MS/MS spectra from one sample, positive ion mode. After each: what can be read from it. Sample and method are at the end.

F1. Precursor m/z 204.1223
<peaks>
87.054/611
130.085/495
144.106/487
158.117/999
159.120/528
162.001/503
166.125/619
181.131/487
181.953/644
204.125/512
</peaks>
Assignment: Precursor loses CH2O2 to 158.117. RT 2.7 min.

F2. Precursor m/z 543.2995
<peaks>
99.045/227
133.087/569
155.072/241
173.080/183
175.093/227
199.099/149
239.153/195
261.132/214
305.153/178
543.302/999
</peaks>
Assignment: Best ion formula, uncertain: C24H47O13+. This scan alone may not settle the call. RT 2.8 min.

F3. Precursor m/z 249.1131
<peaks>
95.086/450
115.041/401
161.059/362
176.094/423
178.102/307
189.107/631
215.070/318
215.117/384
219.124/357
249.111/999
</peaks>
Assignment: The ion is C14H17O4+. This scan alone may not settle the call. Much of the strong signal is not assigned to this ion. RT 2.8 min.

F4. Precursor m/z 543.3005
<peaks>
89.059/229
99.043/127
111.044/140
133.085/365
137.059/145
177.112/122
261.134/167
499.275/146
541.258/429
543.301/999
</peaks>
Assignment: Best ion formula, uncertain: C24H47O13+. Confidence 0.56. RT 2.8 min.
Fragment ions: 543.301 = precursor; 499.275 = C22H43O12+ (loss of C2H4O); 261.134 = C12H21O6+; 177.112 = C8H17O4+; 137.059 = C8H9O2+; 133.085 = C6H13O3+; 111.044 = C6H7O2+; 99.043 = C5H7O2+; 89.059 = C4H9O2+

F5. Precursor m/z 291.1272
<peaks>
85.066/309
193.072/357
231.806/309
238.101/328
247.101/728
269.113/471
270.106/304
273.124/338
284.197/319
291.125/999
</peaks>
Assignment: By mass alone: 85.066 C5H9O+. RT 2.8 min.

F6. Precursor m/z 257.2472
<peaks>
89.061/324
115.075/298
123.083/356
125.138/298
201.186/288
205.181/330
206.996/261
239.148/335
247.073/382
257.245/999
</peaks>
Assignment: Ion C16H33O2+, likely [M+H]+ of C16H32O2; structure open. Much of the strong signal is not assigned to this ion. RT 2.8 min.

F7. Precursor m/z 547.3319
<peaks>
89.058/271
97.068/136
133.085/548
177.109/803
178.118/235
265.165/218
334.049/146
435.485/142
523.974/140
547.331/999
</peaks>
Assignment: Best ion formula, uncertain: C24H51O13+. Much of the strong signal is not assigned to this ion. RT 2.9 min.

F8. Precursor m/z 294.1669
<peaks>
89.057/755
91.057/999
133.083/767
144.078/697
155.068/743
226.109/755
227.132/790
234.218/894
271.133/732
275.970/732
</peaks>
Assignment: Best ion formula, uncertain: C14H25NNaO4+. This ion alone may not settle the call. Much of the strong signal is not assigned to this ion. RT 2.9 min.

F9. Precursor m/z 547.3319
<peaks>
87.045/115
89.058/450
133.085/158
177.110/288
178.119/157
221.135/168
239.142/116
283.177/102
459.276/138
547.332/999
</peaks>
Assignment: Tentatively dodecaethylene glycol, OCCOCCOCCOCCOCCOCCOCCOCCOCCOCCOCCOCCO (C24H50O13, [M+H]+). RT 3.0 min.

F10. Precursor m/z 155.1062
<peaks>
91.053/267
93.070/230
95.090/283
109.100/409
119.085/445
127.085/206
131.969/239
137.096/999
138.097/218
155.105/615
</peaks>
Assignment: Ion C9H15O2+, likely [M+H]+ of C9H14O2; structure open. Confidence 0.88. RT 3.0 min.
Ranked candidates for C9H14O2 [M+H]+: 5-pent-4-enyloxolan-2-one, C=CCCCC1CCC(=O)O1, p=0.05; Octahydrocoumarin, trans-(-)-, O=C1CCC2CCCCC2O1, p=0.05; 6-but-3-enyloxan-2-one, C=CCCC1CCCC(=O)O1, p=0.04; not listed, p=0.86
Fragment ions: 155.105 = precursor; 137.096 = C9H13O+ (loss of H2O); 119.085 = C9H11+ (loss of 2 H2O); 109.100 = C8H13+ (loss of CH2O2); 93.070 = C7H9+ (loss of C2H6O2); 91.053 = C7H7+ (loss of C2H8O2)

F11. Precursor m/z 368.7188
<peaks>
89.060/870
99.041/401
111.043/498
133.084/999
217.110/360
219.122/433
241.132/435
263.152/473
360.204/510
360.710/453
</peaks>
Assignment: By mass alone: 89.060 C4H9O2+. RT 3.1 min.

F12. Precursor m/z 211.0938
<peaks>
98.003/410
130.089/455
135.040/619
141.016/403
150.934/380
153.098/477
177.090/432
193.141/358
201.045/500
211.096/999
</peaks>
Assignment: The ion is C9H16NaO4+. This ion alone may not settle the call. Much of the strong signal is not assigned to this ion. RT 3.2 min.

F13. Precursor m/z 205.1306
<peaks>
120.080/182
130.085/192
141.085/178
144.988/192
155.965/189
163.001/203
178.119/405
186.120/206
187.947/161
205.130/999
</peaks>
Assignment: Best ion formula, uncertain: C10H18N2NaO+. This scan alone may not settle the call. RT 3.4 min.

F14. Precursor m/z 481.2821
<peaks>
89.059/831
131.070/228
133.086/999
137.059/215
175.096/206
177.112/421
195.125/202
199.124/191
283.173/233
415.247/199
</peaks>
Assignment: By mass alone: 89.059 C4H9O2+. RT 3.6 min.

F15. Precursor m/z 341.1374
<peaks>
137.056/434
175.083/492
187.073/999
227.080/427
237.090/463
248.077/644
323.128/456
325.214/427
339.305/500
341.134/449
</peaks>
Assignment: Best ion formula, uncertain: C20H21O5+. Much of the strong signal is not assigned to this ion. RT 3.8 min.

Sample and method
Sample origin: Homo sapiens
Mass spectrometer: maXis
Treatment: personal products before study
Time: week 0
Method: C18 positive ESI, maXis Q-TOF
Clinical group: healthy
Material: skin swab, Arm
Title: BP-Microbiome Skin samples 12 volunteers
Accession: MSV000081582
